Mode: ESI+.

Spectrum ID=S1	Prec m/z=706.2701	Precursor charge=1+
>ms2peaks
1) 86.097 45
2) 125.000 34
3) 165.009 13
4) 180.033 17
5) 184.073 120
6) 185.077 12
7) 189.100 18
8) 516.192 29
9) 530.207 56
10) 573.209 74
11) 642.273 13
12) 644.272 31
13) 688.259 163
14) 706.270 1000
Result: Low-mass fragments fit 86.097 C5H12N+. Formula: undetermined. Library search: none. Elutes at 471 s.

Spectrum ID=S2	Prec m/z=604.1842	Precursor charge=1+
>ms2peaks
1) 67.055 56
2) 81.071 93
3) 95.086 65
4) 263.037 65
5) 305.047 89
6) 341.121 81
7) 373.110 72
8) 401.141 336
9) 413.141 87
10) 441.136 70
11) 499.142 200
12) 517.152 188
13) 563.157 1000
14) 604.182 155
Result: Low-mass fragments fit 95.086 C7H11+, 81.071 C6H9+. Formula: undetermined. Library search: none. Elutes at 498 s.

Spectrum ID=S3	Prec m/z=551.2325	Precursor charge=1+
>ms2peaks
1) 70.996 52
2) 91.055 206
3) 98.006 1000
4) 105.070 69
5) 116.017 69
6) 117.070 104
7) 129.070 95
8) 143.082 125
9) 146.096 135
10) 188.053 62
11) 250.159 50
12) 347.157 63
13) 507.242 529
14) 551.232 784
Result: [M+H]+ of C29H34N4O5S, probably CC(C)C1NC(=O)N(C(Cc2ccccc2)CC(O)C(Cc2ccccc2)NC(=O)OCc2cncs2)C1=O. Likely class: Azolidines. Elutes at 494 s.
Peak assignments: 70.996 = C3H3S+; 91.055 = C7H7+ benzyl/tropylium; 98.006 = C4H4NS+ from *Cc1cncs1; 105.070 = C8H9+; 116.017 = C4H6NOS+ from *OCc1cncs1; 117.070 = C9H9+; 129.070 = C10H9+; 143.082 = C6H11N2O2+ from *N1C(=O)NC(C(C)C)C1=O; 146.096 = C10H12N+; 188.053 = C11H10NS+; 551.232 = C29H35N4O5S+ precursor
Ranked candidates for C29H34N4O5S [M+H]+: CC(C)C1NC(=O)N(C(Cc2ccccc2)CC(O)C(Cc2ccccc2)NC(=O)OCc2cncs2)C1=O, p=0.77; CC(C)C1NC(=O)N(C(Cc2ccccc2)CC(O)C(Cc2ccccc2)N(Cc2cncs2)C(=O)O)C1=O, p=0.03; other, p=0.20

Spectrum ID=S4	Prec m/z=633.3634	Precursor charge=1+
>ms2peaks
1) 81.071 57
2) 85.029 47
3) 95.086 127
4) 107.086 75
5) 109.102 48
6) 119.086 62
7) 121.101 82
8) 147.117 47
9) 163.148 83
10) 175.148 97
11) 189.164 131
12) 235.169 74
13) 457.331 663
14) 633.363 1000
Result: Ion C35H53O10+, likely [M+H]+ of C35H52O10; structure open. Elutes at 509 s.

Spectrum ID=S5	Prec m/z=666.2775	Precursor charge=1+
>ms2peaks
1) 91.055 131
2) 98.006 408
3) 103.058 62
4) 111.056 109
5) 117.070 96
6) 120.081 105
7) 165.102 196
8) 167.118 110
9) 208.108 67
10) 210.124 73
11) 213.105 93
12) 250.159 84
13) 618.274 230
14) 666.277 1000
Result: Low-mass fragments fit 120.081 C8H10N+, 117.070 C9H9+, 111.056 C5H7N2O+, 91.055 C7H7+. Commonly read as 120.081 (phenylalanine immonium), 91.055 (benzyl or tropylium), though other structures fit. Formula: undetermined. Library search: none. Elutes at 517 s.

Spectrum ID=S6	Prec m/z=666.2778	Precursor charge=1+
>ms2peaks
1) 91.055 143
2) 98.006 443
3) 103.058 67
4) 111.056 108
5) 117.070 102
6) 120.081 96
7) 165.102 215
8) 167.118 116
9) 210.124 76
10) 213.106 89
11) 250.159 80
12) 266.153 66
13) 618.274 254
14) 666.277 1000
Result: Low-mass fragments fit 120.081 C8H10N+, 117.070 C9H9+, 111.056 C5H7N2O+, 91.055 C7H7+. Commonly read as 120.081 (phenylalanine immonium), 91.055 (benzyl or tropylium), though other structures fit. Formula: undetermined. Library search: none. Elutes at 471 s.

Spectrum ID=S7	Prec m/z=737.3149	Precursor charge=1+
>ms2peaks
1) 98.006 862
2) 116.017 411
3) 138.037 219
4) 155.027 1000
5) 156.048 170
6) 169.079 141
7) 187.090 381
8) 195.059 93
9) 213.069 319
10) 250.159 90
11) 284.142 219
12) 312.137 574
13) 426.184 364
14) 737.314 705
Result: [M+H]+ of C37H48N6O6S2; best candidate, uncertain: Hydroxy Ritonavir, CC(C)C(NC(=O)N(C)Cc1csc(C(C)(C)O)n1)C(=O)NC(Cc1ccccc1)CC(O)C(Cc1ccccc1)NC(=O)OCc1cncs1. Likely class: Carboxylic acids and derivatives. Elutes at 455 s.
Peak assignments: 98.006 = C4H4NS+; 116.017 = C4H6NOS+; 138.037 = C7H8NS+; 155.027 = C6H7N2OS+; 156.048 = C7H10NOS+; 169.079 = C8H13N2S+; 187.090 = C8H15N2OS+; 195.059 = C9H11N2OS+; 213.069 = C9H13N2O2S+; 250.159 = C10H24N3O2S+; 737.314 = C37H49N6O6S2+ precursor
Ranked candidates for C37H48N6O6S2 [M+H]+: Hydroxy Ritonavir, CC(C)C(NC(=O)N(C)Cc1csc(C(C)(C)O)n1)C(=O)NC(Cc1ccccc1)CC(O)C(Cc1ccccc1)NC(=O)OCc1cncs1, p=0.51; CC(C)C(NC(=O)N(C)Cc1csc(C(C)(C)O)n1)C(=O)NC(Cc1ccccc1)C(O)CC(Cc1ccccc1)NC(=O)OCc1cncs1 (in silico), p=0.03; other, p=0.46

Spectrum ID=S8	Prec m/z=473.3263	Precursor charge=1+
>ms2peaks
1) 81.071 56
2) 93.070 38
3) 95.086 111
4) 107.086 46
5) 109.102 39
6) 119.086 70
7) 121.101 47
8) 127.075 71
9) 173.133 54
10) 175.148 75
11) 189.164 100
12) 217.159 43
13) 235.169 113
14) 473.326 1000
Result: Ion C29H45O5+, likely [M+H]+ of C29H44O5; structure open. Likely class: Prenol lipids. Elutes at 518 s.
Peak assignments: 81.071 = C6H9+; 93.070 = C7H9+; 95.086 = C7H11+; 107.086 = C8H11+; 109.102 = C8H13+; 119.086 = C9H11+; 121.101 = C9H13+; 127.075 = C7H11O2+; 173.133 = C13H17+; 175.148 = C13H19+; 189.164 = C14H21+; 473.326 = C29H45O5+ precursor

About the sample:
Organism: Homo sapiens
Study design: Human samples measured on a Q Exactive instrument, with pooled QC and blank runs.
Method: Q Exactive
Dataset: data grenoble-08-06-2020-blabla
Keywords: chu
